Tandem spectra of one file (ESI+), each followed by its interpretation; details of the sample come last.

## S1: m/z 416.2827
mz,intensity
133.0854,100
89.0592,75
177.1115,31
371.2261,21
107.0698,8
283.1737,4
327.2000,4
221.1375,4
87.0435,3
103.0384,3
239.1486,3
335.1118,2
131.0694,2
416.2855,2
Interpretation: Ion C18H42NO9+, likely [M+NH4]+ of C18H38O9; structure open. Class: Organooxygen compounds. Confidence 0.83. Retention time: 4.2 min.
Peak assignments: m/z 89.0592 C4H9O2+; m/z 107.0698 C4H11O3+; m/z 133.0854 C6H13O3+; m/z 177.1115 C8H17O4+; m/z 283.1737 C12H27O7+; m/z 371.2261 C16H35O9+ (C2H7N lost); m/z 416.2855 precursor
Candidates for C18H38O9 [M+NH4]+, with the chance of each: 3,6,9,12,15,18,21,24-octaoxahexacosan-1-ol, CCOCCOCCOCCOCCOCCOCCOCCOCCO 0.41; something else 0.59

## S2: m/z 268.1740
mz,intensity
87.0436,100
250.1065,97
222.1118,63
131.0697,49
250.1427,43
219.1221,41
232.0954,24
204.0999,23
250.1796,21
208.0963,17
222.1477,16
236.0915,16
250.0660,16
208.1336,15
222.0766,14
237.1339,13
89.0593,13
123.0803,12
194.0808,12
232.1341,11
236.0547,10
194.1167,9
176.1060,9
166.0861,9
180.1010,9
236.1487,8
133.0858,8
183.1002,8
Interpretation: Ion C11H26NO6+, likely [M+NH4]+ of C11H22O6; structure open. Retention time: 4.3 min.

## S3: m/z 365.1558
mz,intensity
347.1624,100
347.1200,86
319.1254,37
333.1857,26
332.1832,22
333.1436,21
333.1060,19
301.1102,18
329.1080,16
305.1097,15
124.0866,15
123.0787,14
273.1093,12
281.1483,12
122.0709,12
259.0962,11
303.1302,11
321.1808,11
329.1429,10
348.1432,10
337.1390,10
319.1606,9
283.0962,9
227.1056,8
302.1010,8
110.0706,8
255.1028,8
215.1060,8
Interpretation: By mass alone: 124.0866 C6H10N3+, 122.0709 C6H8N3+, 110.0706 C5H8N3+. Retention time: 4.0 min.

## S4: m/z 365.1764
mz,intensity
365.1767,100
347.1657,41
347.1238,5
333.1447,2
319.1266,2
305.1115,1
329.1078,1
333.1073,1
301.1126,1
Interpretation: Formula candidates: C20H29O4S+ (32% of fragment height); C21H22FN4O+ (36% of fragment height). Losses from the precursor: H2O to 347.1657. Retention time: 3.7 min.

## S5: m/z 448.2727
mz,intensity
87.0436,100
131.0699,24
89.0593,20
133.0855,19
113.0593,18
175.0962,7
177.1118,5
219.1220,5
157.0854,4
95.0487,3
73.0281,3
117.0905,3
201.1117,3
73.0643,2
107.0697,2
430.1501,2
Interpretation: Ion formula probably C18H42NO11+. Confidence 0.66. Retention time: 4.4 min.
Peak assignments: m/z 87.0436 C4H7O2+; m/z 89.0593 C4H9O2+; m/z 113.0593 C6H9O2+; m/z 131.0699 C6H11O3+; m/z 133.0855 C6H13O3+; m/z 157.0854 C8H13O3+; m/z 175.0962 C8H15O4+; m/z 177.1118 C8H17O4+; m/z 219.1220 C10H19O5+

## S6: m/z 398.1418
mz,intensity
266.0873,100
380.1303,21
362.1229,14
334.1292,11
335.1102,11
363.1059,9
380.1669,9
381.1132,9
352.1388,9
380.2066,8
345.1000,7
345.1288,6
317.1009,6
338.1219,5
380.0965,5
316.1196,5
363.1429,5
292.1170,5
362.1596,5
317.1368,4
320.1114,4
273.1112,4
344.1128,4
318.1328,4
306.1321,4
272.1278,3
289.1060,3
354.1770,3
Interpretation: No annotation. Retention time: 3.6 min.

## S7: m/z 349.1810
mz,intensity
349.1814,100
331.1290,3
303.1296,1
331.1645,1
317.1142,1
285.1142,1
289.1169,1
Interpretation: Composition C14H30NaO8+; not identified further. Another ion of the same compound would help confirm this. Retention time: 4.2 min.

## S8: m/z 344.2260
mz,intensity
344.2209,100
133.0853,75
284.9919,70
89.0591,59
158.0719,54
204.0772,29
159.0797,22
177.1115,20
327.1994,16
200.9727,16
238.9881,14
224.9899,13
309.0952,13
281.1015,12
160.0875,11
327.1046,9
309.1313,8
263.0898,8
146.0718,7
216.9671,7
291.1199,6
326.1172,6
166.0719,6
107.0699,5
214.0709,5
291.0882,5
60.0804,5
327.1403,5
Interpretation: Losses from the precursor: NH3 to 327.1994. By mass alone: 133.0853 C6H13O3+, 107.0699 C4H11O3+, 89.0591 C4H9O2+, 60.0804 C3H10N+. Retention time: 4.2 min.

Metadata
Source given for the study: environmental samples
Acquired on: LTQ Orbitrap Elite
This injection: material: bulk seawater dissolved organic matter; extract: solid phase extraction, PPL 200 mg
Project: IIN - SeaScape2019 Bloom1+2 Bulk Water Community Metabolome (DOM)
